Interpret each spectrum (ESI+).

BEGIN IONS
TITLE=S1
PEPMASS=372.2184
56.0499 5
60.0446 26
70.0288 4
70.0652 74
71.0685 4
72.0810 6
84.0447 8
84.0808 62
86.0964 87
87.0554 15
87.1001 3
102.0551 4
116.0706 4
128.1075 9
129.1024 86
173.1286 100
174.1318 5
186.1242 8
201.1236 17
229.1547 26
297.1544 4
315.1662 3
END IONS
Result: By mass alone: 129.1024 C6H13N2O+, 128.1075 C7H14NO+, 87.0554 C3H7N2O+, 86.0964 C5H12N+, 84.0808 C5H10N+, 84.0447 C4H6NO+, 72.0810 C4H10N+, 70.0652 C4H8N+, 60.0446 C2H6NO+, 56.0499 C3H6N+. Possible markers: 86.0964 (leucine or isoleucine immonium), 84.0808 (lysine or pipecolate immonium), 70.0652 (proline immonium). No formula scored well. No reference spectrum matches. It comes off at 212 s.

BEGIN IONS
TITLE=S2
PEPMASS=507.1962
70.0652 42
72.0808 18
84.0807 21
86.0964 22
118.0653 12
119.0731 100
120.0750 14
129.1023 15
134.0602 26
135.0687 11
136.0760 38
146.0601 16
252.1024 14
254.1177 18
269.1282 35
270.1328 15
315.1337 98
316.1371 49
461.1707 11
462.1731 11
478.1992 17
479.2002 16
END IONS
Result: Best ion formula, uncertain: C27H28N3O7+. What was isolated is the M+1 isotope of that ion. It comes off at 214 s.

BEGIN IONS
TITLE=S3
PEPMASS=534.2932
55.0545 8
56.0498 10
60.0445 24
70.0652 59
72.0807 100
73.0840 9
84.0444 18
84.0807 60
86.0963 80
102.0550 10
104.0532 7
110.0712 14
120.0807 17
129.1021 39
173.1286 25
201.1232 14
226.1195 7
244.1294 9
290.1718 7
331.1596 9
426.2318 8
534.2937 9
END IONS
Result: By mass alone: 173.1286 C8H17N2O2+, 129.1021 C6H13N2O+, 120.0807 C8H10N+, 110.0712 C5H8N3+, 102.0550 C4H8NO2+, 86.0963 C5H12N+, 84.0807 C5H10N+, 84.0444 C4H6NO+, 72.0807 C4H10N+, 70.0652 C4H8N+, 60.0445 C2H6NO+, 56.0498 C3H6N+, 55.0545 C4H7+. Possible markers: 120.0807 (phenylalanine immonium), 86.0963 (leucine or isoleucine immonium), 84.0807 (lysine or pipecolate immonium). No formula scored well. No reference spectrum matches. It comes off at 224 s.

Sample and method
Organism or sample type: Mus musculus
Mass spectrometer: Q Exactive
Study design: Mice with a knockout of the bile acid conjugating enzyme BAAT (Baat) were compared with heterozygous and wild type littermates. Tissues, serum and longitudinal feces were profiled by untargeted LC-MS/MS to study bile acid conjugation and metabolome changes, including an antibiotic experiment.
Material: cecum
Extract: 70% methanol
Dataset: BAAT knockout mouse metabolome
